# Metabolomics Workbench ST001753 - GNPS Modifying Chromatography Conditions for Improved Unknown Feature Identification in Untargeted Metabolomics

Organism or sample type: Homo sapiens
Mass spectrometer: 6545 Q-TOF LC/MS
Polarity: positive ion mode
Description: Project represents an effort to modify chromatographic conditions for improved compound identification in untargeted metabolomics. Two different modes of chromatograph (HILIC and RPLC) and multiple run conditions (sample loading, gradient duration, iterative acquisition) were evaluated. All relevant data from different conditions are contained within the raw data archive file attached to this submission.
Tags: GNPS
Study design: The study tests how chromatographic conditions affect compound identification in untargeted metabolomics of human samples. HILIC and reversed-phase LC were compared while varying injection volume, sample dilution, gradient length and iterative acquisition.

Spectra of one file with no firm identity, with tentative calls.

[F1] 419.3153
43.0179=7 C2H3O+
43.0545=19 C3H7+
57.0697=37 C4H9+
64.9763=8
71.0851=77 C5H11+
72.0860=3
85.1009=56 C6H13+
90.9751=5
107.0102=14
108.0430=9
119.0808=4
149.0219=100
200.1514=4
239.0688=4
280.8152=2
293.7974=5
293.9637=4
295.0175=3
313.8013=7
350.8851=4
369.7978=5
371.0928=10
ID: Tentative composition C26H43O4+. The call may need more than this one scan.

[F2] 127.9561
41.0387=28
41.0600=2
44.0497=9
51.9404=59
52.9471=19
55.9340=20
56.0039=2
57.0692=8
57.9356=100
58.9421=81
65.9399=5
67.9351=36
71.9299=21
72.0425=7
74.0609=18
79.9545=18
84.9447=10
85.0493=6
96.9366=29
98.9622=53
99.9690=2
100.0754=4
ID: Likely inorganic or metal-containing ion.

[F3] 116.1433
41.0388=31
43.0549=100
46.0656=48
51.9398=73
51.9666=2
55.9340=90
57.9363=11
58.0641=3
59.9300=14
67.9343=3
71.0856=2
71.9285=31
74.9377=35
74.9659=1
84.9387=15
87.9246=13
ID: C7H18N+; most likely C7H17N as [M+H]+. No structure assigned. Much of the strong signal is not assigned to this ion.

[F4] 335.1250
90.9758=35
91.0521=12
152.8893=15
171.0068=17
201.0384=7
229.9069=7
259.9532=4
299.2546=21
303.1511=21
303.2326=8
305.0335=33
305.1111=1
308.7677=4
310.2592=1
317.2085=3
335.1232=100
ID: Tentative composition C19H20NaO4+.

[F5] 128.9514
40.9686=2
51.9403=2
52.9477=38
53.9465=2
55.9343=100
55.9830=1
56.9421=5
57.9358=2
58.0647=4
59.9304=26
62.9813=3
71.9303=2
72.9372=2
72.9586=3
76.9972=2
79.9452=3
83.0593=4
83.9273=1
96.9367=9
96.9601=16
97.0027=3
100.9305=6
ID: Likely inorganic or metal-containing ion.

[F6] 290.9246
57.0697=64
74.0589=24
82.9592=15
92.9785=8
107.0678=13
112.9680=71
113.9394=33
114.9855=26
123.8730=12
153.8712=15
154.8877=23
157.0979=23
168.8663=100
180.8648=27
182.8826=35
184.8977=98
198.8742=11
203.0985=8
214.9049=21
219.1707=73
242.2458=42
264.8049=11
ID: Likely inorganic or metal-containing ion.

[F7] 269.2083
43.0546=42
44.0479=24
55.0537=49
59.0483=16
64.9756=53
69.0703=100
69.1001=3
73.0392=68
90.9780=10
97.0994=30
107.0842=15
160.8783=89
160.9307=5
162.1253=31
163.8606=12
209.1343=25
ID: By mass alone: 69.0703 C5H9+, 55.0537 C4H7+, 43.0546 C3H7+.

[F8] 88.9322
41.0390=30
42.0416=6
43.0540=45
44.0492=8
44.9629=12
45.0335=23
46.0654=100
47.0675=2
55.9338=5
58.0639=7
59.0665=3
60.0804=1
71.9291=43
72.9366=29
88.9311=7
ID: Reads as iron adduct ion (FeHO2+).

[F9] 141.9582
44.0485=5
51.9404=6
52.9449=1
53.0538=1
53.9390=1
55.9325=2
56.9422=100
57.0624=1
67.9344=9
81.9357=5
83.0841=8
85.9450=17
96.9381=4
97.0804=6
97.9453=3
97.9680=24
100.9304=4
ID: Likely inorganic or metal-containing ion.

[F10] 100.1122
41.0389=15 C3H5+
44.0499=100 C2H6N+
55.0550=86 C4H7+
55.9348=9
56.0491=4 C3H6N+
57.9319=2
58.0287=47
69.0331=8
70.0661=7
71.0492=12
71.9297=21
72.0806=46 C4H10N+
72.9372=45
83.0859=15 C6H11+
98.0589=22
100.1119=39 C6H14N+ precursor
ID: Tentative composition C6H14N+. The call may need more than this one scan.
Possible structures for C6H13N [M+H]+ (probability): CC1CCCCN1 (0.09); Cyclohexylamine, NC1CCCCC1 (0.05); none of these (0.86)

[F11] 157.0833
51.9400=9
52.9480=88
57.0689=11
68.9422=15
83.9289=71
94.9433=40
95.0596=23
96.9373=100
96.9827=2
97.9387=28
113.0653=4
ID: Likely inorganic or metal-containing ion.

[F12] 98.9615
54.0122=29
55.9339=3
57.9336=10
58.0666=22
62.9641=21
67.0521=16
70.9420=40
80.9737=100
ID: Likely inorganic or metal-containing ion.

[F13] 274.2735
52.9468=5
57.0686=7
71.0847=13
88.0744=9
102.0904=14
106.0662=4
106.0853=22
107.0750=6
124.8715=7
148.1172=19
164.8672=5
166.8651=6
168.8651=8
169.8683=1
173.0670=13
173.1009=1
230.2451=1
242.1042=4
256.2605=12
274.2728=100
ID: Tentatively Lauryldiethanolamine, CCCCCCCCCCCCN(CCO)CCO or a related isomer (C16H35NO2, [M+H]+).

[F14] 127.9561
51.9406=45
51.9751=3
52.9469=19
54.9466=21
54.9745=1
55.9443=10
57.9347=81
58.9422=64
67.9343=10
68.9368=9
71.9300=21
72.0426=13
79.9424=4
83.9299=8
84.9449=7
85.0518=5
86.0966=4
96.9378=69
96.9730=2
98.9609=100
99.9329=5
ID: Likely inorganic or metal-containing ion.

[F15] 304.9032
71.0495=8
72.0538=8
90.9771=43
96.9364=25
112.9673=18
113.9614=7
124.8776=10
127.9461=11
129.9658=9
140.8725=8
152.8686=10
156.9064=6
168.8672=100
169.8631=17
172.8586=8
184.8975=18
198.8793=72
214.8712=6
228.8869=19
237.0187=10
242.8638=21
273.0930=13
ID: Likely inorganic or metal-containing ion.

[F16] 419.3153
57.0693=41 C4H9+
71.0859=100 C5H11+
71.9060=1
85.1016=65 C6H13+
86.1009=1
135.1141=9
149.0229=41 C8H5O3+
150.0250=9
167.0349=10
181.0180=1
213.9198=3
221.8630=2
237.0737=5
239.0733=6
255.1804=1
261.8369=8
313.8083=3
350.8929=4
357.8104=1
368.8029=7
369.8101=3
374.2304=1
ID: Tentative composition C26H43O4+. The call may need more than this one scan.

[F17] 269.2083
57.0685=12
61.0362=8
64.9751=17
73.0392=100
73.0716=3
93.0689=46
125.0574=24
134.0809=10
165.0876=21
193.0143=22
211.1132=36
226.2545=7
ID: No confident match or formula.

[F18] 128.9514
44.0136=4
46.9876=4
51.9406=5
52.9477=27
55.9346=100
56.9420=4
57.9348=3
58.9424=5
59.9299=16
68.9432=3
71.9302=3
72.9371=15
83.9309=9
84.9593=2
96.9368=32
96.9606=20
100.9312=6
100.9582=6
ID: Likely inorganic or metal-containing ion.

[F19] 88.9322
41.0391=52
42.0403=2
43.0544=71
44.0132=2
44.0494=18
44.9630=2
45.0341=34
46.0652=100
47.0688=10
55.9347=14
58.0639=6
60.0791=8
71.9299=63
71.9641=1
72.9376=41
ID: Reads as iron adduct ion (FeHO2+).

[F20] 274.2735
41.0382=7 C3H5+
55.0560=7
70.0657=1
71.0825=6
85.1000=10 C6H13+
88.0765=11 C4H10NO+
90.9724=3
106.0851=20 C4H12NO2+
126.8832=4
165.8687=2
166.8739=1
168.8676=30
181.8688=1
183.8807=3
230.2446=1
256.2628=9 C16H34NO+
257.2000=4
274.2724=100 C16H36NO2+ precursor
ID: The ion is C16H36NO2+.

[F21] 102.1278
41.0388=10 C3H5+
44.0497=23 C2H6N+
46.0284=5
46.0649=62 C2H8N+
57.0691=7 C4H9+
57.9342=2
58.0651=100 C3H8N+
72.0807=38 C4H10N+
72.9355=4
73.9324=4
74.0965=95 C4H12N+
87.0666=4
102.1273=74 C6H16N+ precursor
ID: Likely Triethylamine, CCN(CC)CC (C6H15N, [M+H]+). Class: Organonitrogen compounds.
Possible structures for C6H15N [M+H]+ (probability): Triethylamine, CCN(CC)CC (0.80); none of these (0.20)

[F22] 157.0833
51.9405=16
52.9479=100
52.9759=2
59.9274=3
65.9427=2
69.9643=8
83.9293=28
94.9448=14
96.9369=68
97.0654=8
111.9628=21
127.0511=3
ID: Likely inorganic or metal-containing ion.
